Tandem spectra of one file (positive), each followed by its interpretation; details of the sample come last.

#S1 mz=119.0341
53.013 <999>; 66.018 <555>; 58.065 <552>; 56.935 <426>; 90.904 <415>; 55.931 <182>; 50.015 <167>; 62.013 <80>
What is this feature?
Composition C5H3N4+; not identified further. This scan alone may not settle the call. Much of the strong signal is not assigned to this ion. Eluted at 28 s.

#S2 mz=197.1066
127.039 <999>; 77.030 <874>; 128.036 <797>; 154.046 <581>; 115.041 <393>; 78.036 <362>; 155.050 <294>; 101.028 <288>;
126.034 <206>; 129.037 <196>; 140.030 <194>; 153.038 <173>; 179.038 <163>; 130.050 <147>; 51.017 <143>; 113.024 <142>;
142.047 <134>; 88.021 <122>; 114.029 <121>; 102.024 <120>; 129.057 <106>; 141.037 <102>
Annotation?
Tentative composition C13H13N2+. This scan alone may not settle the call. Much of the strong signal is not assigned to this ion. Eluted at 72 s.

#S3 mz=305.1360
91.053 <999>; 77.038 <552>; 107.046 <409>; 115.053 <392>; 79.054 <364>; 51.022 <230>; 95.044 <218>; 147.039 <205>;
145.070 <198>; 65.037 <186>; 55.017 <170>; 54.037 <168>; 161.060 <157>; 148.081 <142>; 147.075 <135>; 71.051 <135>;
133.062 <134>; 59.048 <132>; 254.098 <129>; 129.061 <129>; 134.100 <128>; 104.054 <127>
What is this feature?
Tentative composition C17H21O5+. (p = 0.58). Eluted at 87 s.
Peak assignments: 51.022 C4H3+ | 55.017 C3H3O+ | 59.048 C3H7O+ | 65.037 C5H5+ | 77.038 C6H5+ | 79.054 C6H7+ | 91.053 C7H7+ | 115.053 C9H7+ | 161.060 C10H9O2+

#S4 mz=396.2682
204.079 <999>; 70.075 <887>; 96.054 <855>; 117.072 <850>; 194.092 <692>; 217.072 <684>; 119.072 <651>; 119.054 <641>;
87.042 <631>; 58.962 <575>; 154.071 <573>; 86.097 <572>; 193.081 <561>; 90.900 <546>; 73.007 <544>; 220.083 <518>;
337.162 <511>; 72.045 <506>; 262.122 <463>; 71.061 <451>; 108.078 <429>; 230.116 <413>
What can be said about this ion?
Small ions: 87.042 C4H7O2+, 86.097 C5H12N+, 72.045 C3H6NO+, 71.061 C3H7N2+. Often a marker: 86.097 (leucine or isoleucine immonium); isomers are possible. No confident formula. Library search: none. Eluted at 96 s.

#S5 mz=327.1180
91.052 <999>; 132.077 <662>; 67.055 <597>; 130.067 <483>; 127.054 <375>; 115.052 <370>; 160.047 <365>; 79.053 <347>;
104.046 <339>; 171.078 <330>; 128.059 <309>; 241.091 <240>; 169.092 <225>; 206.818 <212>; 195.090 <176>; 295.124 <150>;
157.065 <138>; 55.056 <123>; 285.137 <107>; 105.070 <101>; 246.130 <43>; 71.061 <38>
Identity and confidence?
Ion C17H20NaO5+, likely [M+Na]+ of C17H20O5; structure open. This ion alone may not settle the call. (p = 0.76). Eluted at 99 s.
Peak assignments: 55.056 C4H7+ | 67.055 C5H7+ | 105.070 C8H9+ | 127.054 C10H7+ | 157.065 C11H9O+ | 171.078 C10H12NaO+

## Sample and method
Sample origin: Antarctic bacteria
Mass spectrometer: Agilent QTOF
Preparation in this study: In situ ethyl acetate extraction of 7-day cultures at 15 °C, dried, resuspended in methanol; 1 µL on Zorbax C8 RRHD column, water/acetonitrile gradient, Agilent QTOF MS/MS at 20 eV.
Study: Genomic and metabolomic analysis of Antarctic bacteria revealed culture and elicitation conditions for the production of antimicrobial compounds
